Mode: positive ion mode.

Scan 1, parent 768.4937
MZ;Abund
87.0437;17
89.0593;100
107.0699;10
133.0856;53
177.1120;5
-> Ion C34H74NO17+, likely [M+NH4]+ of C34H70O17; structure open. Likely class: Organooxygen compounds. (p = 0.83). RT 476 s.
Assigned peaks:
  m/z 177.1120 C8H17O4+
  m/z 133.0856 C6H13O3+
  m/z 107.0699 C4H11O3+
  m/z 89.0593 C4H9O2+
  m/z 87.0437 C4H7O2+
Possible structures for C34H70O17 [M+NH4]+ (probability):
  CCOCCOCCOCCOCCOCCOCCOCCOCCOCCOCCOCCOCCOCCOCCOCCOCCO (in silico) 0.14
  something else 0.86

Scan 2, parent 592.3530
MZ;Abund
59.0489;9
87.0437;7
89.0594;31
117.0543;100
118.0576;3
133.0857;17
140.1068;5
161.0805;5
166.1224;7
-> Likely COC(=O)COCCOCCOCCOCCOCCOCCOCCOCCOCCOCCOCCO (C25H50O14, [M+NH4]+). (p = 0.73). RT 484 s.
Assigned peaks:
  m/z 166.1224 C10H16NO+
  m/z 161.0805 C7H13O4+
  m/z 133.0857 C6H13O3+
  m/z 117.0543 C5H9O3+
  m/z 89.0594 C4H9O2+
  m/z 87.0437 C4H7O2+
  m/z 59.0489 C3H7O+
Possible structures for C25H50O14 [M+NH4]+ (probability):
  COC(=O)COCCOCCOCCOCCOCCOCCOCCOCCOCCOCCOCCO 0.73
  something else 0.27

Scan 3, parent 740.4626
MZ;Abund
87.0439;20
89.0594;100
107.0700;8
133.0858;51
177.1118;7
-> Likely HO-PEG16-OH, OCCOCCOCCOCCOCCOCCOCCOCCOCCOCCOCCOCCOCCOCCOCCOCCO (C32H66O17, [M+NH4]+). (p = 0.83). RT 477 s.
Assigned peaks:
  m/z 177.1118 C8H17O4+
  m/z 133.0858 C6H13O3+
  m/z 107.0700 C4H11O3+
  m/z 89.0594 C4H9O2+
  m/z 87.0439 C4H7O2+
Possible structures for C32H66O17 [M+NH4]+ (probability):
  HO-PEG16-OH, OCCOCCOCCOCCOCCOCCOCCOCCOCCOCCOCCOCCOCCOCCOCCOCCO 0.83
  something else 0.17

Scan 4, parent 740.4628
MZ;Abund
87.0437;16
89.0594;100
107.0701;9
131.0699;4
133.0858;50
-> Likely HO-PEG16-OH, OCCOCCOCCOCCOCCOCCOCCOCCOCCOCCOCCOCCOCCOCCOCCOCCO (C32H66O17, [M+NH4]+). (p = 0.84). RT 479 s.
Assigned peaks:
  m/z 133.0858 C6H13O3+
  m/z 107.0701 C4H11O3+
  m/z 89.0594 C4H9O2+
  m/z 87.0437 C4H7O2+
Possible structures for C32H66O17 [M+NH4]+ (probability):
  HO-PEG16-OH, OCCOCCOCCOCCOCCOCCOCCOCCOCCOCCOCCOCCOCCOCCOCCOCCO 0.84
  something else 0.16

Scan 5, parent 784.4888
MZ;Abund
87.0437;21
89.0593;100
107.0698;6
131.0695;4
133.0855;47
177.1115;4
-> Likely HO-PEG17-OH, OCCOCCOCCOCCOCCOCCOCCOCCOCCOCCOCCOCCOCCOCCOCCOCCOCCO (C34H70O18, [M+NH4]+). Likely class: Organooxygen compounds. (p = 0.87). RT 489 s.
Assigned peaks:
  m/z 133.0855 C6H13O3+
  m/z 131.0695 C6H11O3+
  m/z 107.0698 C4H11O3+
  m/z 89.0593 C4H9O2+
  m/z 87.0437 C4H7O2+
Possible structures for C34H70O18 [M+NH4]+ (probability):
  HO-PEG17-OH, OCCOCCOCCOCCOCCOCCOCCOCCOCCOCCOCCOCCOCCOCCOCCOCCOCCO 0.87
  something else 0.13

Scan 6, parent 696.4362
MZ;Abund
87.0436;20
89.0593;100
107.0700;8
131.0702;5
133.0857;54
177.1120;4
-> Likely HO-PEG15-OH, OCCOCCOCCOCCOCCOCCOCCOCCOCCOCCOCCOCCOCCOCCOCCO (C30H62O16, [M+NH4]+). (p = 0.89). RT 470 s.
Assigned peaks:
  m/z 177.1120 C8H17O4+
  m/z 133.0857 C6H13O3+
  m/z 131.0702 C6H11O3+
  m/z 107.0700 C4H11O3+
  m/z 89.0593 C4H9O2+
  m/z 87.0436 C4H7O2+
Possible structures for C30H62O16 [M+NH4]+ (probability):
  HO-PEG15-OH, OCCOCCOCCOCCOCCOCCOCCOCCOCCOCCOCCOCCOCCOCCOCCO 0.89
  something else 0.11

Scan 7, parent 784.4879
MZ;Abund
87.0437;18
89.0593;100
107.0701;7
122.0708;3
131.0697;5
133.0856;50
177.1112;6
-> Likely HO-PEG17-OH, OCCOCCOCCOCCOCCOCCOCCOCCOCCOCCOCCOCCOCCOCCOCCOCCOCCO (C34H70O18, [M+NH4]+). Likely class: Organooxygen compounds. (p = 0.87). RT 471 s.
Assigned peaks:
  m/z 177.1112 C8H17O4+
  m/z 133.0856 C6H13O3+
  m/z 131.0697 C6H11O3+
  m/z 107.0701 C4H11O3+
  m/z 89.0593 C4H9O2+
  m/z 87.0437 C4H7O2+
Possible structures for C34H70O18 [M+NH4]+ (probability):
  HO-PEG17-OH, OCCOCCOCCOCCOCCOCCOCCOCCOCCOCCOCCOCCOCCOCCOCCOCCOCCO 0.87
  something else 0.13

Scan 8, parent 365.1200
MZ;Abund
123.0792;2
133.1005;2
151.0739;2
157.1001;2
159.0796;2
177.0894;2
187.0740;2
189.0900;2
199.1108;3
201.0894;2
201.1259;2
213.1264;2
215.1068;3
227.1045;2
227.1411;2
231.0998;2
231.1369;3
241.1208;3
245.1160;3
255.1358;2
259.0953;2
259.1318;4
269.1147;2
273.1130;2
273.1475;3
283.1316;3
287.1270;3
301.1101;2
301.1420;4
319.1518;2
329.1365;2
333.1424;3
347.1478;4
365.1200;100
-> Ion formula probably C16H22NaO8+. A better scan would help confirm this. RT 471 s.

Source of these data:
Source given for the study: environmental samples
Mass spectrometer: Q Exactive
Preparation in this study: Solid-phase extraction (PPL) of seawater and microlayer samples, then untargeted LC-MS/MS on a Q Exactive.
Extract: solid-phase extraction (PPL)
Setting: seaspray mesocosm
Material: dissolved organic matter
Study: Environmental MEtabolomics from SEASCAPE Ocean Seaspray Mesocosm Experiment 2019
